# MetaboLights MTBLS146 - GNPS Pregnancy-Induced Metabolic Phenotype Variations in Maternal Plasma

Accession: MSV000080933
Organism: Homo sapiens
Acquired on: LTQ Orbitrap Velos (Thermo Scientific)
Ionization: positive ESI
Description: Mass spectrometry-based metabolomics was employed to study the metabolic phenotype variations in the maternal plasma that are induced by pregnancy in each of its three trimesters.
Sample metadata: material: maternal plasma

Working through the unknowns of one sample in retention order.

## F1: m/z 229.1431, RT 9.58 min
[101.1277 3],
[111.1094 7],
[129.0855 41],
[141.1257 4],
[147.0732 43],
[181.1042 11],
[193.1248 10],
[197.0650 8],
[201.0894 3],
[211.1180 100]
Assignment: Tentative composition C12H21O4+. A better scan would help confirm this. Some main peaks are unassigned, so the spectrum may be mixed.

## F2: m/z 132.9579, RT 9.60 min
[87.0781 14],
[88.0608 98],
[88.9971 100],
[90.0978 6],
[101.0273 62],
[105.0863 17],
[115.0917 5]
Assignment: Reads as inorganic or metal-containing ion. A better scan would help confirm this. (p = 0.78)

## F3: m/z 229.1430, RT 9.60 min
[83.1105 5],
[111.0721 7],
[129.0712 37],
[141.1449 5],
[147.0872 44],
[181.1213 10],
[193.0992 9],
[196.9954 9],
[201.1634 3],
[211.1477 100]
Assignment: Ion formula C12H21O4+; adduct and structure open. A better scan would help confirm this. Some main peaks are unassigned, so the spectrum may be mixed.

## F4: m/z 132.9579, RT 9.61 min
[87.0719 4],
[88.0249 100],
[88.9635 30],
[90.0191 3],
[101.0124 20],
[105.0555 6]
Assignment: Reads as inorganic or metal-containing ion. A better scan would help confirm this. (p = 0.78)

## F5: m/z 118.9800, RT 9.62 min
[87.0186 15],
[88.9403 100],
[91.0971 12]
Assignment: Reads as inorganic or metal-containing ion. A better scan would help confirm this. (p = 0.78)

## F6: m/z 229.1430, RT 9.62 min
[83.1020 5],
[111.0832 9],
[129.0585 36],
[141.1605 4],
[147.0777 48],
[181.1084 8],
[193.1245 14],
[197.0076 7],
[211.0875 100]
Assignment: Tentative composition C12H21O4+. A better scan would help confirm this. Some main peaks are unassigned, so the spectrum may be mixed.

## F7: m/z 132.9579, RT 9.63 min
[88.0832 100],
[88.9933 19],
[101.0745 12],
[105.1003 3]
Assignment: Reads as inorganic or metal-containing ion. A better scan would help confirm this. (p = 0.73)

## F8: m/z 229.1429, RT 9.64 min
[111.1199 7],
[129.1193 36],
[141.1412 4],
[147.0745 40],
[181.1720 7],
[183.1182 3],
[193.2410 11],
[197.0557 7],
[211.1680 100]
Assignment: Tentative composition C12H21O4+. A better scan would help confirm this. Some main peaks are unassigned, so the spectrum may be mixed.

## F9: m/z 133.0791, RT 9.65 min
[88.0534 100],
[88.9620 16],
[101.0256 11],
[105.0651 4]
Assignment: Tentative composition C5H13N2S+. A better scan would help confirm this. Some main peaks are unassigned, so the spectrum may be mixed.

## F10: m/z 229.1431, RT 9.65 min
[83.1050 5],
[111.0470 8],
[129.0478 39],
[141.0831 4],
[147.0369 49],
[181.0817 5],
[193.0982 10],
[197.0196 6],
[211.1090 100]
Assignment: Tentative composition C12H21O4+. A better scan would help confirm this. Some main peaks are unassigned, so the spectrum may be mixed.

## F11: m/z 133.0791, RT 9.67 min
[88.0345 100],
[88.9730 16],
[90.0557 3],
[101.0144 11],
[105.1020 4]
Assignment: Likely formula C5H12N2S ([M+H]+, ion C5H13N2S+). A better scan would help confirm this. (p = 0.70).
Candidates for C5H12N2S [M+H]+, with the chance of each: 30% Tetramethylthiourea, CN(C)C(=S)N(C)C; 21% N,N'-Diethylthiourea, CCNC(=S)NCC; 4% 3-ethyl-1,1-dimethylthiourea, CCNC(=S)N(C)C; 45% other

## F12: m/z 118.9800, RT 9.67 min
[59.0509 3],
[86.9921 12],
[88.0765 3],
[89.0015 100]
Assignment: Reads as inorganic or metal-containing ion. A better scan would help confirm this. (p = 0.78)

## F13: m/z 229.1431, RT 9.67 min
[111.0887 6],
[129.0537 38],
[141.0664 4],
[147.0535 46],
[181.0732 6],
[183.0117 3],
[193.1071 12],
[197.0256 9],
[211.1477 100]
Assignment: Ion formula C12H21O4+; adduct and structure open. A better scan would help confirm this. Some main peaks are unassigned, so the spectrum may be mixed.

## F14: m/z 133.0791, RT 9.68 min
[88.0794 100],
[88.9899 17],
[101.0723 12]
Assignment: Tentative composition C5H13N2S+. A better scan would help confirm this. Some main peaks are unassigned, so the spectrum may be mixed.

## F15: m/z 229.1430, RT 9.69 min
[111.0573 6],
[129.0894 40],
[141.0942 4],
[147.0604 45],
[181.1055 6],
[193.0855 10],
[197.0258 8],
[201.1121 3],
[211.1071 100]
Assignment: Ion formula C12H21O4+; adduct and structure open. A better scan would help confirm this. Some main peaks are unassigned, so the spectrum may be mixed.

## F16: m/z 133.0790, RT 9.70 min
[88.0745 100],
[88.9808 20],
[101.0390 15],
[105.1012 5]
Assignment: Tentative composition C5H13N2S+. A better scan would help confirm this. Some main peaks are unassigned, so the spectrum may be mixed.

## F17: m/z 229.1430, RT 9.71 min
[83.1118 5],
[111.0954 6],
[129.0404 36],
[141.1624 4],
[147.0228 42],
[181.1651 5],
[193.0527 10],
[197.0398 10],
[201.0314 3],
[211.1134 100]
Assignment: Tentative composition C12H21O4+. A better scan would help confirm this. Some main peaks are unassigned, so the spectrum may be mixed.

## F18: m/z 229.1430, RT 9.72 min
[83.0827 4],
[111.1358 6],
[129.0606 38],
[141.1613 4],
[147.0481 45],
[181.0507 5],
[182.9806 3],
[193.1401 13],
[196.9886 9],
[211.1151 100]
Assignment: Tentative composition C12H21O4+. A better scan would help confirm this. Some main peaks are unassigned, so the spectrum may be mixed.

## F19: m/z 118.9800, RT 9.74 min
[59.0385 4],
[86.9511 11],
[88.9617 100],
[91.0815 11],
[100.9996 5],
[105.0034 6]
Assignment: Reads as inorganic or metal-containing ion. A better scan would help confirm this. (p = 0.78)

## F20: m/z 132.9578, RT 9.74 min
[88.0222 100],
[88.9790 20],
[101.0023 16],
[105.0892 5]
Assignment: Reads as inorganic or metal-containing ion. A better scan would help confirm this. (p = 0.72)

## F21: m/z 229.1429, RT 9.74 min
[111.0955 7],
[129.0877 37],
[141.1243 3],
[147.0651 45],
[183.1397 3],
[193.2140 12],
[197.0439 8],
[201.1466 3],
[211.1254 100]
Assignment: Tentative composition C12H21O4+. A better scan would help confirm this. Some main peaks are unassigned, so the spectrum may be mixed.

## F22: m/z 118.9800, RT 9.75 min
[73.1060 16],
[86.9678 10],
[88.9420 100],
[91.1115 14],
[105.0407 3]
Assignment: Reads as inorganic or metal-containing ion. A better scan would help confirm this. (p = 0.78)
